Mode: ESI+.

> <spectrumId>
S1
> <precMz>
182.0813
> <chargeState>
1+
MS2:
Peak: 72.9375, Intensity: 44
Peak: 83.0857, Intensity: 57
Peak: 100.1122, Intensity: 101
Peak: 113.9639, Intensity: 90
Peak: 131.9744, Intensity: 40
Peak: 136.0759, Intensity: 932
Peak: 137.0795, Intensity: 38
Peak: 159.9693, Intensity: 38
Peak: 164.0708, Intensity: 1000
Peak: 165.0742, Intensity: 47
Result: C9H12NO3+; most likely C9H11NO3 as [M+H]+. No structure assigned. Retention time: 186 s.
Peak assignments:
  164.0708: C9H10NO2+ loss of H2O
  136.0759: C8H10NO+ loss of CH2O2
  83.0857: C6H11+ loss of C3HNO3
Candidates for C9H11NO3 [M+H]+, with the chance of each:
  13% Tyrosine, NC(Cc1ccc(O)cc1)C(=O)O
  87% something else

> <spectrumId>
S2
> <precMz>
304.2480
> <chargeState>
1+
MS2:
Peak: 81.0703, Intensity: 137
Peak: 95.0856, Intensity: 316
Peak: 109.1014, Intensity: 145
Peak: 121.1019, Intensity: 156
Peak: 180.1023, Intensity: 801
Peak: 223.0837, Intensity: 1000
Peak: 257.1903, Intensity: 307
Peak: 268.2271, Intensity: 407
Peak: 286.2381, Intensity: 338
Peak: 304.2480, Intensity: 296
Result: Best ion formula, uncertain: C16H34NO4+. Retention time: 186 s.

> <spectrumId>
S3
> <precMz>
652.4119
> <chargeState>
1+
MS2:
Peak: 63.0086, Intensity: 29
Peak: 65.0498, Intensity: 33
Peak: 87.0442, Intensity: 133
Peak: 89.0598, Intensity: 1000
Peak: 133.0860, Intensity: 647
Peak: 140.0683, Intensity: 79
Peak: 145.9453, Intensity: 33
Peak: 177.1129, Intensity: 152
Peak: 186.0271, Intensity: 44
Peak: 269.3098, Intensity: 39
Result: [M+NH4]+ of C28H58O15, probably HO-PEG14-OH, OCCOCCOCCOCCOCCOCCOCCOCCOCCOCCOCCOCCOCCOCCO. Likely class: Organooxygen compounds. Retention time: 187 s.
Peak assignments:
  177.1129: C8H17O4+ from *CCOCCOCCOCCO
  133.0860: C6H13O3+ from *CCOCCOCCO
  89.0598: C4H9O2+ from *CCOCCO
  87.0442: C4H7O2+
Candidates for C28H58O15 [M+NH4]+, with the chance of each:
  85% HO-PEG14-OH, OCCOCCOCCOCCOCCOCCOCCOCCOCCOCCOCCOCCOCCOCCO
  15% something else

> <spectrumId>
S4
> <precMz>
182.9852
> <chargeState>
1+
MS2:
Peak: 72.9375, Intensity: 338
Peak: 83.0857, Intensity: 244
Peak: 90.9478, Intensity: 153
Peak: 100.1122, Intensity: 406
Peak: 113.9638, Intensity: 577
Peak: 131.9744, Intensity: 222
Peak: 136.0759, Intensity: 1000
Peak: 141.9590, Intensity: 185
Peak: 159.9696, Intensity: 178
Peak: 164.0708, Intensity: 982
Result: Probably not a sample metabolite as such: iron adduct ion, FeC5H7N2O2+. This scan alone may not settle the call. Retention time: 186 s.

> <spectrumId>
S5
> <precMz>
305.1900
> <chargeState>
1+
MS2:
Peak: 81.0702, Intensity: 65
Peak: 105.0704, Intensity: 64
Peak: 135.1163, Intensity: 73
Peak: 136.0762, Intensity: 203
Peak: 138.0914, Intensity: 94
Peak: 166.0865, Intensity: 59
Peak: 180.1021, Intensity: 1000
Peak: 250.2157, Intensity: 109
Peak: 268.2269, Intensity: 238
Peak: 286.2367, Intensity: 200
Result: By mass alone: 135.1163 C10H15+, 105.0704 C8H9+, 81.0702 C6H9+. Formula: undetermined. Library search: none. Retention time: 184 s.

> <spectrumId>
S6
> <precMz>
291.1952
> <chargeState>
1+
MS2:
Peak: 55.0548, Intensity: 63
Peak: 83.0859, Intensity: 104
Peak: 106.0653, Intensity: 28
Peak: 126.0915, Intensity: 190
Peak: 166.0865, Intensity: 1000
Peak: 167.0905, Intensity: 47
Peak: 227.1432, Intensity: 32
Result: Composition C18H27O3+; not identified further. Another ion of the same compound would help confirm this. Much of the strong signal is not assigned to this ion. Retention time: 185 s.

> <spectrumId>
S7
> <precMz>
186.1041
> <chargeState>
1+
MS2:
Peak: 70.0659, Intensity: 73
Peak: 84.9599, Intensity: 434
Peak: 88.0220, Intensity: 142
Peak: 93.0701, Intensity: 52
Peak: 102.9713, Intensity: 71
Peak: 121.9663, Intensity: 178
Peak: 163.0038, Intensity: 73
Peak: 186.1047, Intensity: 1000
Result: By mass alone: 93.0701 C7H9+, 70.0659 C4H8N+. Formula: undetermined. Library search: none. Retention time: 186 s.

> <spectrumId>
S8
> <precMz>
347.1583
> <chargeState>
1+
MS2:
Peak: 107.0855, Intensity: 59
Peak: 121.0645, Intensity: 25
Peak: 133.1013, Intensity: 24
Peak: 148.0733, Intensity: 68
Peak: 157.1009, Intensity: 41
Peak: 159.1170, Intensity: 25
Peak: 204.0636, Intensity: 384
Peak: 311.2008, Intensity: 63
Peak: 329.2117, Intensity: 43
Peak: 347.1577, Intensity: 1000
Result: Best ion formula, uncertain: C16H24N2NaO5+. This scan alone may not settle the call. Retention time: 187 s.
Peak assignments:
  347.1577: C16H24N2NaO5+ precursor
  204.0636: C9H11NNaO3+ loss of C7H13NO2
  159.1170: C12H15+ loss of C4H9N2NaO5
  157.1009: C12H13+ loss of C4H11N2NaO5
  148.0733: C7H11NNaO+ loss of C9H13NO4
  133.1013: C10H13+
  121.0645: C8H9O+
  107.0855: C8H11+

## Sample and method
Species: Rattus norvegicus
Instrument: Q Exactive
Preparation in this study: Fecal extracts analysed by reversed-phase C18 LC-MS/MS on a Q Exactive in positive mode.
Material: feces
Treatment: prebiotic diet
Setting: normal light-dark cycle
Title: ONR Primary - Rat - fecal
Repository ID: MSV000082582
